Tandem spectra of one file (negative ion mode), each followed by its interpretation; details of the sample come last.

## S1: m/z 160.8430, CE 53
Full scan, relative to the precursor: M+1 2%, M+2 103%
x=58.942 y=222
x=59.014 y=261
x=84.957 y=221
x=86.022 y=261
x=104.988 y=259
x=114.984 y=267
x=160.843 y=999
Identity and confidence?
Likely inorganic or metal-containing ion. RT 21.4 min.

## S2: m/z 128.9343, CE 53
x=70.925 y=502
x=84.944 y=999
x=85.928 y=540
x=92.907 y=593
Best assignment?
Likely inorganic or metal-containing ion. The spectrum may be mixed. RT 19.9 min.

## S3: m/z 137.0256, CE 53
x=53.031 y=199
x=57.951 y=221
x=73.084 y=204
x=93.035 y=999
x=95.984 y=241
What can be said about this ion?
Mass differences fit CO2 to 93.035. Formula: undetermined. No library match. The spectrum may be mixed. RT 22.0 min.

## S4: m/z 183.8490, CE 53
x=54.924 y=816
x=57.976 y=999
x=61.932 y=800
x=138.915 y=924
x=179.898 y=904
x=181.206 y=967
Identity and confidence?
Likely inorganic or metal-containing ion. RT 24.7 min.

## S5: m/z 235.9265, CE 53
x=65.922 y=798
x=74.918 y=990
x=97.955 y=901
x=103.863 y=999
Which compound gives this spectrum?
Likely inorganic or metal-containing ion. RT 24.3 min.

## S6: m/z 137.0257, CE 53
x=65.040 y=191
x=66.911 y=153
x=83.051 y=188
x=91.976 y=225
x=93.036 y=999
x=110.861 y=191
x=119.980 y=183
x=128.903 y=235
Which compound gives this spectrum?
Mass differences fit CO2 to 93.036. Formula: undetermined. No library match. The spectrum may be mixed. RT 21.1 min.

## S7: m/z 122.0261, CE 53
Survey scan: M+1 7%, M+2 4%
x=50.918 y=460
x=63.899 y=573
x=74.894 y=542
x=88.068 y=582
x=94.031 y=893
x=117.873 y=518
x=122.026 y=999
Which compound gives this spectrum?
Likely inorganic or metal-containing ion. RT 23.4 min.

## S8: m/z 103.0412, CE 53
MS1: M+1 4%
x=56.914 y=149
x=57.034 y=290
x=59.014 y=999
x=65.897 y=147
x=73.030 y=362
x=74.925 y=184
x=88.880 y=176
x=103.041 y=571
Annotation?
Formula: undetermined. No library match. RT 20.3 min.

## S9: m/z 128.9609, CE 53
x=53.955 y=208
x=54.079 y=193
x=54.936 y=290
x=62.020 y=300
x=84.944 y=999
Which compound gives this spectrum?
Likely inorganic or metal-containing ion. The spectrum may be mixed. RT 23.7 min.

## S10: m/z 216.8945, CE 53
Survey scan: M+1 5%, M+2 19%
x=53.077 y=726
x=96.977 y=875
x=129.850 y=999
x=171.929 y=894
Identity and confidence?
Likely inorganic or metal-containing ion. RT 23.3 min.

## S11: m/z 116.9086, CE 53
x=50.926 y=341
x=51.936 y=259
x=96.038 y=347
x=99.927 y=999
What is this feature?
Likely inorganic or metal-containing ion. The spectrum may be mixed. RT 26.0 min.

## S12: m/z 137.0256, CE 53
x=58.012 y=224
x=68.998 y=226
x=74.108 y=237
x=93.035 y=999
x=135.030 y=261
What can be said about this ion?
Mass differences fit CO2 to 93.035. Formula: undetermined. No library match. The spectrum may be mixed. RT 23.3 min.

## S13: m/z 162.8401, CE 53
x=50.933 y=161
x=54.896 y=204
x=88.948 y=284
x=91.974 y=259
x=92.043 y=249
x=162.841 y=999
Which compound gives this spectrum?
Likely inorganic or metal-containing ion. RT 20.6 min.

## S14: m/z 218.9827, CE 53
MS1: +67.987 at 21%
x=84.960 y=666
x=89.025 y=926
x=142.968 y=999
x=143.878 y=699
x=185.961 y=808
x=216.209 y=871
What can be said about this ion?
Likely inorganic or metal-containing ion. RT 21.0 min.

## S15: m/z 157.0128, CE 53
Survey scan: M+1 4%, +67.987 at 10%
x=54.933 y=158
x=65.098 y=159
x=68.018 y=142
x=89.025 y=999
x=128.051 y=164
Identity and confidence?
Formula: undetermined. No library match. RT 20.9 min.

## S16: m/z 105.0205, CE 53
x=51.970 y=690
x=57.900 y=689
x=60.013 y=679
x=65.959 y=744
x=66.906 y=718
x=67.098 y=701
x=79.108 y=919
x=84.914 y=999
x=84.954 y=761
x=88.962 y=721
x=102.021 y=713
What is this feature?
Likely inorganic or metal-containing ion. RT 26.1 min.

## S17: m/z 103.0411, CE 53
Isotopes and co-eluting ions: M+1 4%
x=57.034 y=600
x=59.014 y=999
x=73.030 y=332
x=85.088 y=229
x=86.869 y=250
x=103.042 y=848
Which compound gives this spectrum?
Formula: undetermined. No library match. RT 24.2 min.

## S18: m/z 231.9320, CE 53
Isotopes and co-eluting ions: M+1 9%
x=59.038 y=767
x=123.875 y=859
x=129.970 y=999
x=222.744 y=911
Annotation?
Likely inorganic or metal-containing ion. RT 22.1 min.

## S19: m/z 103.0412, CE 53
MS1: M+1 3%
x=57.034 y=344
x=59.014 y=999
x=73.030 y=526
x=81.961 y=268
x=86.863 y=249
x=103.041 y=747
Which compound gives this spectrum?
Formula: undetermined. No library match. RT 25.0 min.

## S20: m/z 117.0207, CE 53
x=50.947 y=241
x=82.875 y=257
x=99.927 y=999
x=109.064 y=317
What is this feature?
Likely inorganic or metal-containing ion. The spectrum may be mixed. RT 25.8 min.

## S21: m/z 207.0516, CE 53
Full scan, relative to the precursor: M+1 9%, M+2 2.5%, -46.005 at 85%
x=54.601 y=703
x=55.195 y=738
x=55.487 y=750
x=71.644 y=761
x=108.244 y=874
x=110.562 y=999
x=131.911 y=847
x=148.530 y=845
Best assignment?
Ion formula probably C8H7N4O3-. Another ion of the same compound would help confirm this. Some main peaks are unassigned, so the spectrum may be mixed. RT 20.9 min.

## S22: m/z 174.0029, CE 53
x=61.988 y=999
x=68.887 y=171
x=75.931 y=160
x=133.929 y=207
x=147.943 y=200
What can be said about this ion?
Likely inorganic or metal-containing ion. RT 27.2 min.

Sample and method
Organism: Rattus norvegicus
Acquired on: Thermo Q Exactive Orbitrap
Treatment: vehicle (saline)
Time: 3 weeks treatment
Material: serum
Health: control (group housed)
Sample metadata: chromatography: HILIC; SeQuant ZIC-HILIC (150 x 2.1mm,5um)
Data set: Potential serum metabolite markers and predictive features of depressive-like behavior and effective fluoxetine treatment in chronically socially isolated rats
